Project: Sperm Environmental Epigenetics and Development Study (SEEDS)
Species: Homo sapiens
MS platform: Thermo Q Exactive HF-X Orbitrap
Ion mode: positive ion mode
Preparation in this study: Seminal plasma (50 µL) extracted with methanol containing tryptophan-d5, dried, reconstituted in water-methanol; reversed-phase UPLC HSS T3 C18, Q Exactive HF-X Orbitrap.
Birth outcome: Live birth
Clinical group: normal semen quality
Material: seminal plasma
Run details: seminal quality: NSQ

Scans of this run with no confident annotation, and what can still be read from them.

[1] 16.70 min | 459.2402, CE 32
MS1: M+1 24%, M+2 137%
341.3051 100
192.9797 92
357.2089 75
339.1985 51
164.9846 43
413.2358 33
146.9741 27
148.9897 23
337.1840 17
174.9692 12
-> Losses from the precursor: CH2O2 to 413.2358. Ranked ion formulas (unconfirmed): C21H42NaO5P2+, score 0.08.

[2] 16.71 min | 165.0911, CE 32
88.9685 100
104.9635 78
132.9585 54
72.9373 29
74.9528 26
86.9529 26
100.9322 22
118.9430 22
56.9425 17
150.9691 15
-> Likely inorganic or metal-containing ion. The spectrum may be mixed.

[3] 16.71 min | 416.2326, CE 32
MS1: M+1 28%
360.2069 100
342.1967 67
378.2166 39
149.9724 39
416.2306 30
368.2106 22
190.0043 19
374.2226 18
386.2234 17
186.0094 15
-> Losses from the precursor: CH2O to 386.2234, C2H2O to 374.2226.

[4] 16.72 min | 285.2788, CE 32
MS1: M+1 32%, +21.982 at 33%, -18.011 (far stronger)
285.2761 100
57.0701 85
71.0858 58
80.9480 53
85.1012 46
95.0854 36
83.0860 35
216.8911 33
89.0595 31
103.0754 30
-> By mass alone: 103.0754 C5H11O2+, 89.0595 C4H9O2+, 85.1012 C6H13+, 83.0860 C6H11+, 71.0858 C5H11+, 57.0701 C4H9+.

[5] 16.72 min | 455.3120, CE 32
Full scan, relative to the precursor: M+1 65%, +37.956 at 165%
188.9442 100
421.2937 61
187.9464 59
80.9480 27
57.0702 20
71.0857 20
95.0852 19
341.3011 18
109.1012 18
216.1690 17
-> By mass alone: 109.1012 C8H13+, 95.0852 C7H11+, 71.0857 C5H11+, 57.0702 C4H9+.

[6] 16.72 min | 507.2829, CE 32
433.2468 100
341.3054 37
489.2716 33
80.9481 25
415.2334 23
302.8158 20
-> Losses from the precursor: H2O to 489.2716. Ranked ion formulas (unconfirmed): C28H40N2NaO5+, score 0.42.

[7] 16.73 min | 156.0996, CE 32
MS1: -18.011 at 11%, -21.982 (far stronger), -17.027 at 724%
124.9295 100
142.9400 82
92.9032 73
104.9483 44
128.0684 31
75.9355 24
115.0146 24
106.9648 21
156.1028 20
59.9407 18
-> Losses from the precursor: C2H4 to 128.0684.

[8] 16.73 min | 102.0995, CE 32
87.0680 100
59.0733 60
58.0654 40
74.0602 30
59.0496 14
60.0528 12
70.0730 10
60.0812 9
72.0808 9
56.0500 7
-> No confident match or formula. The spectrum may be mixed.

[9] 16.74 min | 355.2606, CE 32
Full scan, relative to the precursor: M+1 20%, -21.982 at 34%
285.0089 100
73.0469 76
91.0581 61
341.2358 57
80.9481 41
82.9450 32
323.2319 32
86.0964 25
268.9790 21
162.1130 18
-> Likely siloxane background ion.

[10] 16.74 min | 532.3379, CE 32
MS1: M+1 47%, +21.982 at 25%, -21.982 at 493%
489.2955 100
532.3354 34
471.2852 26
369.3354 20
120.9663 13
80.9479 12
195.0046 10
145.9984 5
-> A weak lead: LPE 20:0, C25H52NO7P, [M+Na]+.
Fragment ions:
- 145.9984: C2H6NNaO3P+
- 369.3354: C23H45O3+
- 471.2852: C23H45NaO6P+ loss of C2H7NO
- 489.2955: C23H47NaO7P+ loss of C2H5N
- 532.3354: precursor

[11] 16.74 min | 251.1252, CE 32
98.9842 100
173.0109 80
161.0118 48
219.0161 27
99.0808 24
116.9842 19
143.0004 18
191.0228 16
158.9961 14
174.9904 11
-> By mass alone: 99.0808 C6H11O+. The spectrum may be mixed.

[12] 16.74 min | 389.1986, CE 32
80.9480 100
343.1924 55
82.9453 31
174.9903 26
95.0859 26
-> Likely metal adduct ion. This scan alone may not settle the call.

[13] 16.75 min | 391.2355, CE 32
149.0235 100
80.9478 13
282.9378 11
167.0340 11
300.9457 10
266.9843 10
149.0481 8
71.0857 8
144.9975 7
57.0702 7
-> By mass alone: 71.0857 C5H11+, 57.0702 C4H9+.

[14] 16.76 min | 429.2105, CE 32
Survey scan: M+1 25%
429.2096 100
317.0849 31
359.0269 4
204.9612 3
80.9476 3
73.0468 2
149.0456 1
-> Ion C20H38NaO4S2+, likely [M+Na]+ of C20H38O4S2; structure open.
Fragment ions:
- 149.0456: C6H13S2+
- 317.0849: C12H22NaO4S2+
- 429.2096: precursor
Candidates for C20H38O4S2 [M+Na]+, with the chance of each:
- CCCCC(CC)COC(=O)CSSCC(=O)OCC(CC)CCCC: 13%
- CC(C)CCCCCOC(=O)CSSCC(=O)OCCCCCC(C)C: 7%
- dioctyl 2,3-bis(sulfanyl)butanedioate, CCCCCCCCOC(=O)C(S)C(S)C(=O)OCCCCCCCC: 5%
- CC(C)CC(C)CCOC(=O)CSSCC(=O)OCCC(C)CC(C)C: 5%
- CCCCC(CC)COC(=O)C(S)C(S)C(=O)OCC(CC)CCCC (in silico): 3%
- none of these: 67%

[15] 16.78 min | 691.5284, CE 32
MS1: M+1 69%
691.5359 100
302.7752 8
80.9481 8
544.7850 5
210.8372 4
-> Likely inorganic or metal-containing ion.

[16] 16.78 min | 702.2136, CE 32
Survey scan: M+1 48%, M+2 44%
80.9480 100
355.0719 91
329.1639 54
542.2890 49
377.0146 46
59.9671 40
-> Likely siloxane background ion. This scan alone may not settle the call.

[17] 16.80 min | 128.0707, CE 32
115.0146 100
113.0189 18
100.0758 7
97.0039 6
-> Best ion formula, uncertain: C6H10NO2+. The call may need more than this one scan. Much of the strong signal is not assigned to this ion. The spectrum may be mixed.

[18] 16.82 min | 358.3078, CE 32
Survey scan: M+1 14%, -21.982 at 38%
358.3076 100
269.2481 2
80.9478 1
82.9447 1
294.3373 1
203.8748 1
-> The ion is C22H41NNaO+. This ion alone may not settle the call.

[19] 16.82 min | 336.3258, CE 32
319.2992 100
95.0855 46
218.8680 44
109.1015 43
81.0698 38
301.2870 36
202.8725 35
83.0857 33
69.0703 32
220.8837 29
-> Losses from the precursor: NH3 to 319.2992. By mass alone: 109.1015 C8H13+, 95.0855 C7H11+, 83.0857 C6H11+, 81.0698 C6H9+, 69.0703 C5H9+. The spectrum may be mixed.

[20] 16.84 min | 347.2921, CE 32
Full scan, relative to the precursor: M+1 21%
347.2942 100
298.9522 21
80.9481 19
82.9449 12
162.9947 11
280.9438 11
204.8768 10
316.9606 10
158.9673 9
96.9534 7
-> The ion is C21H40NaO2+. This ion alone may not settle the call.

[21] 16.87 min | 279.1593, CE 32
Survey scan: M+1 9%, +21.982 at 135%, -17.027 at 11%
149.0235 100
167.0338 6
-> Tentatively MEHP, CCCCC(CC)COC(=O)c1ccccc1C(=O)O or a related isomer (C16H22O4, [M+H]+). Class: Benzene and substituted derivatives.
Fragment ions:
- 149.0235: C8H5O3+
- 167.0338: C8H7O4+
Candidates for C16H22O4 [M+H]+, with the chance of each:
- MEHP, CCCCC(CC)COC(=O)c1ccccc1C(=O)O: 45%
- Octyl hydrogen phthalate, CCCCCCCCOC(=O)c1ccccc1C(=O)O: 4%
- none of these: 51%

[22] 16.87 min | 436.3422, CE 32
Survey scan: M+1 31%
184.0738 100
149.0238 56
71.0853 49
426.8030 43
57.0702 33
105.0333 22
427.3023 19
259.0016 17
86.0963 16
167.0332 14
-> By mass alone: 86.0963 C5H12N+, 71.0853 C5H11+, 57.0702 C4H9+.

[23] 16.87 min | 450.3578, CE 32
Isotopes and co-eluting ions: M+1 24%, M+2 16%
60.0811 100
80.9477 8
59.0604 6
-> Best ion formula, uncertain: C27H48NO4+. This scan alone may not settle the call.
Fragment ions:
- 60.0811: C3H10N+

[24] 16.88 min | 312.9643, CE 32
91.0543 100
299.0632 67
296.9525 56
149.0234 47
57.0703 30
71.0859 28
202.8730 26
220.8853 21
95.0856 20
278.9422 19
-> By mass alone: 95.0856 C7H11+, 91.0543 C7H7+, 71.0859 C5H11+, 57.0703 C4H9+. The spectrum may be mixed.

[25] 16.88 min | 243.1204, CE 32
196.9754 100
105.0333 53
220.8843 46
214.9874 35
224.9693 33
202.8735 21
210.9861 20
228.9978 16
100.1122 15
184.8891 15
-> By mass alone: 100.1122 C6H14N+. The spectrum may be mixed.

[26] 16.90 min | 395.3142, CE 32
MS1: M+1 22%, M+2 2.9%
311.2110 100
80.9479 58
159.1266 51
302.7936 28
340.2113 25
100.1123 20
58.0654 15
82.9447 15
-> By mass alone: 100.1123 C6H14N+, 58.0654 C3H8N+.

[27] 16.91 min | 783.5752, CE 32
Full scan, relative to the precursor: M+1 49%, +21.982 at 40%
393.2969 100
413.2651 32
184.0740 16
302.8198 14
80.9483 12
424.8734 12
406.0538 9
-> Ion C46H80NaO8+, likely [M+Na]+ of C46H80O8; structure open.
Fragment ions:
- 184.0740: C9H12O4+•
- 393.2969: C22H42NaO4+
- 413.2651: C24H38NaO4+

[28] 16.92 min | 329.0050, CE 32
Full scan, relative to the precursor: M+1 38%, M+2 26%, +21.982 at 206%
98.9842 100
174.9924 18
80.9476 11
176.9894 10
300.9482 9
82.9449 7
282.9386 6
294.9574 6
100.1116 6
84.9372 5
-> Likely inorganic or metal-containing ion.

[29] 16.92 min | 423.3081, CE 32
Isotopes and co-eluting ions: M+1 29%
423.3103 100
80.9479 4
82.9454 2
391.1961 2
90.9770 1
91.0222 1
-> Best ion formula, uncertain: C23H44NaO5+. This ion alone may not settle the call.

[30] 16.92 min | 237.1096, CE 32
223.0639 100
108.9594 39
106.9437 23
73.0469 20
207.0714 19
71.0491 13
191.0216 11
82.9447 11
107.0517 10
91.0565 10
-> Likely siloxane background ion. The spectrum may be mixed.

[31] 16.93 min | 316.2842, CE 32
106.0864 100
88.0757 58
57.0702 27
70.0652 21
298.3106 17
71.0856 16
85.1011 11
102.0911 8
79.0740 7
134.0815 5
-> Ion C18H38NO3+, likely [M+H]+ of C18H37NO3; structure open. The spectrum may be mixed.
Fragment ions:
- 57.0702: C4H9+
- 70.0652: C4H8N+
- 71.0856: C5H11+
- 85.1011: C6H13+
- 88.0757: C4H10NO+
- 102.0911: C5H12NO+
- 106.0864: C4H12NO2+
- 134.0815: C5H12NO3+
Candidates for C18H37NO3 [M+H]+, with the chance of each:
- N,N-bis(2-hydroxyethyl)tetradecanamide, CCCCCCCCCCCCCC(=O)N(CCO)CCO: 25%
- none of these: 75%

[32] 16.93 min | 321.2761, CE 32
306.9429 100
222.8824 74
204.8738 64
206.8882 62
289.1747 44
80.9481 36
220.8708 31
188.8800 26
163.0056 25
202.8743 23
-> The ion is C19H38NaO2+. This ion alone may not settle the call. The spectrum may be mixed.

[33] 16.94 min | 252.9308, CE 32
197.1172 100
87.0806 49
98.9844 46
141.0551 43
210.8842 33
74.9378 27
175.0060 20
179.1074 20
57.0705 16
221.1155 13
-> Losses from the precursor: C3H6 to 210.8842. The spectrum may be mixed.

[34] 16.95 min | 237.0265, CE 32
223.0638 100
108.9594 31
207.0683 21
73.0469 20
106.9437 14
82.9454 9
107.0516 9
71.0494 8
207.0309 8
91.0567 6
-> Likely siloxane background ion. The spectrum may be mixed.
